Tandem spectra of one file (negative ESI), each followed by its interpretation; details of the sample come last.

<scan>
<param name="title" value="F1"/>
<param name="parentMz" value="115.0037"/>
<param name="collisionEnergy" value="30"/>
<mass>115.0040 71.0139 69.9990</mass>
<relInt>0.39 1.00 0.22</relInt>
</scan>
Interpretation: Ion formula C4H3O4-; adduct and structure open. This scan alone may not settle the call. The spectrum may be mixed. It comes off at 0.6 min.
Fragment ions: m/z 71.0139 C3H3O2- (loss of CO2); m/z 115.0040 C4H3O4- (precursor)

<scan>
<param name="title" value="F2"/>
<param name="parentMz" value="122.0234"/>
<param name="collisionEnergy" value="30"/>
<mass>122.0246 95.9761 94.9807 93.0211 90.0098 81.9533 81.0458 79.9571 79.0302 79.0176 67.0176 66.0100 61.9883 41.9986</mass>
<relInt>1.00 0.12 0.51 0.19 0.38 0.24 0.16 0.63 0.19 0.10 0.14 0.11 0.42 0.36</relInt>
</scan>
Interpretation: Best ion formula, uncertain: C6H4NO2-. It comes off at 0.7 min.

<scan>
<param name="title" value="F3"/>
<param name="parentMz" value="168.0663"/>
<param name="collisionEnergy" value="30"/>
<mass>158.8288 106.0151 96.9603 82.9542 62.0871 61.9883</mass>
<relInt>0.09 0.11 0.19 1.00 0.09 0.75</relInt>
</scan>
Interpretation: Best ion formula, uncertain: C8H10NO3-. This scan alone may not settle the call. Much of the strong signal is not assigned to this ion. It comes off at 0.7 min.

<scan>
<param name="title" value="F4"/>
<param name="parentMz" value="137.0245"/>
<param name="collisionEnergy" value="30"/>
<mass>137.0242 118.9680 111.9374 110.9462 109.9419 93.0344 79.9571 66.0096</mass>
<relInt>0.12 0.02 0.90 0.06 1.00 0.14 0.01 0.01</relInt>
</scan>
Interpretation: Likely formula C7H6O3 ([M-H]-, ion C7H5O3-). Much of the strong signal is not assigned to this ion. The spectrum may be mixed. It comes off at 0.6 min.

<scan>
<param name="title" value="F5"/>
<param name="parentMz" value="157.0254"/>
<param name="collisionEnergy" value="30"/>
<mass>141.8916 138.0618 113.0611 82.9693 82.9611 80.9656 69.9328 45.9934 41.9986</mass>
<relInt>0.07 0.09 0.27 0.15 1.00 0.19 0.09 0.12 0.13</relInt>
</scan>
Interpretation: Ion formula C5H5N2O4-; adduct and structure open. This scan alone may not settle the call. Much of the strong signal is not assigned to this ion. It comes off at 0.7 min.

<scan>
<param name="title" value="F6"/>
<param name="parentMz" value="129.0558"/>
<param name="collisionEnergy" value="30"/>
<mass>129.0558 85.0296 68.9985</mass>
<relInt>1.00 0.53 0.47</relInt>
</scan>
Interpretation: Ion formula C6H9O3-; adduct and structure open. This scan alone may not settle the call. It comes off at 0.7 min.
Fragment ions: m/z 68.9985 C3HO2- (loss of C3H8O); m/z 85.0296 C4H5O2- (loss of C2H4O); m/z 129.0558 C6H9O3- (precursor)

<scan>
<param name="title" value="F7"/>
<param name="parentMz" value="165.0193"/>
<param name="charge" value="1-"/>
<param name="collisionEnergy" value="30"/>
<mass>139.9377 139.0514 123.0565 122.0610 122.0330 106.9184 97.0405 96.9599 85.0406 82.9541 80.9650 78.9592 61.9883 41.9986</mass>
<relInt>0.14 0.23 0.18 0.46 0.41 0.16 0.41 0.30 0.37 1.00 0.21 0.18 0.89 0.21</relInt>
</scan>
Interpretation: Best ion formula, uncertain: C8H5O4-. Much of the strong signal is not assigned to this ion. The spectrum may be mixed. It comes off at 0.7 min.

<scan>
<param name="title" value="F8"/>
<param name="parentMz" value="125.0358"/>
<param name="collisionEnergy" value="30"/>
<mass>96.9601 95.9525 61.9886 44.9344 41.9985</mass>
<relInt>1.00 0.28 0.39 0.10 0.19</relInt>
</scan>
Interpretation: Ion formula C5H5N2O2-; adduct and structure open. This scan alone may not settle the call. It comes off at 0.7 min.

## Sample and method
MS platform: Thermo Orbitrap Exploris 120
Study design: Untargeted metabolomics of wild-type and CRISPR TIGAR-knockout HT-29 Cl.16E goblet-like colon cells grown in bicarbonate-free DMEM with dialyzed serum. The design compares knockout with wild type, three biological replicates each, to see effects on the pentose phosphate pathway.
Run type: pooled QC
Sample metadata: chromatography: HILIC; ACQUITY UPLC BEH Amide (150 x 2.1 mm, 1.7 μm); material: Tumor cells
Data set: Comparative Untargeted Metabolomics of TIGAR-Knockout and Control HT29 CL.16E Cells
Accession: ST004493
